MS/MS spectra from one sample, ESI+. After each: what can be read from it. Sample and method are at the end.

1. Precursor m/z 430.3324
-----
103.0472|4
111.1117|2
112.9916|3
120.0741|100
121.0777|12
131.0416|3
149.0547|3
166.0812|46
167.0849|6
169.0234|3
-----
Tentative composition C27H44NO3+. Much of the strong signal is not assigned to this ion. Retention time: 8.5 min.

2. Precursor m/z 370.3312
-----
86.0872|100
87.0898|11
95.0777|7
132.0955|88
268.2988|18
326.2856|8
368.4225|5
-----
Tentative composition C22H44NO3+. Much of the strong signal is not assigned to this ion. Retention time: 8.4 min.

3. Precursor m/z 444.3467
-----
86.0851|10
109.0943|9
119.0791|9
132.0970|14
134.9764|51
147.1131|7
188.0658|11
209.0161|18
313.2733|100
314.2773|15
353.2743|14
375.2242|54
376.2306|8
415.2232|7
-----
Tentative composition C28H46NO3+. Much of the strong signal is not assigned to this ion. Retention time: 8.2 min.

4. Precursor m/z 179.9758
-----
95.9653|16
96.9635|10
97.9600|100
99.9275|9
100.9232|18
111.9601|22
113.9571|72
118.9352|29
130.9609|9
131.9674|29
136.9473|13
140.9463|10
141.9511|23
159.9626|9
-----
Likely inorganic or metal-containing ion. Retention time: 12.9 min.

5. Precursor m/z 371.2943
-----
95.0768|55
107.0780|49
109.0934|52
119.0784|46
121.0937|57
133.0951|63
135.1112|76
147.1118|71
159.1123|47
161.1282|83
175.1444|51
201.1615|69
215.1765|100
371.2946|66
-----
Tentative composition C25H39O2+. Much of the strong signal is not assigned to this ion. Retention time: 7.2 min.

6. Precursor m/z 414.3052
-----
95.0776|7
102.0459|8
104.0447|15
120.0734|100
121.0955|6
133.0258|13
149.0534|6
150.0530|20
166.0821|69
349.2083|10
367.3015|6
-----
Tentative composition C23H44NO3S+. A better scan would help confirm this. Retention time: 8.3 min.

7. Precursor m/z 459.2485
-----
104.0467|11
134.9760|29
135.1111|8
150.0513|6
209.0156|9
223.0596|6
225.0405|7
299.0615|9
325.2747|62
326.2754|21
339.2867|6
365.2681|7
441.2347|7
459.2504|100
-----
Tentatively the lipid LPA 18:1 (C21H41O7P, [M+Na]+). Retention time: 8.0 min.

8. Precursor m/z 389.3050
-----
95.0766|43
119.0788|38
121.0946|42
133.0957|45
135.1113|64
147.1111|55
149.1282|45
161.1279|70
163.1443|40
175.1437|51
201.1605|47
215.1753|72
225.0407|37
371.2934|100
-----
The ion is C25H41O3+. Much of the strong signal is not assigned to this ion. Retention time: 7.2 min.

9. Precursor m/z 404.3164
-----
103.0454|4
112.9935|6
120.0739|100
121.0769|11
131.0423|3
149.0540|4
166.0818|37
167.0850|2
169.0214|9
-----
Tentative composition C25H42NO3+. Much of the strong signal is not assigned to this ion. Retention time: 8.4 min.

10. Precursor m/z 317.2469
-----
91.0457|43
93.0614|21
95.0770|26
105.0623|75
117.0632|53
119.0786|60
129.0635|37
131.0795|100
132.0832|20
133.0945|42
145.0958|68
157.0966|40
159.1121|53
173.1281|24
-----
Tentative composition C21H33O2+. A better scan would help confirm this. Much of the strong signal is not assigned to this ion. Retention time: 7.7 min.

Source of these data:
Source: Kyphosus vaigiensis
Instrument: maXis
Preparation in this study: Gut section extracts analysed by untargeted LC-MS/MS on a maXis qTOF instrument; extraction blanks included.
Setting: farmed
Material: gut (foregut or midgut)
Treatment: mixed Sargassum and Gracilaria diet
Data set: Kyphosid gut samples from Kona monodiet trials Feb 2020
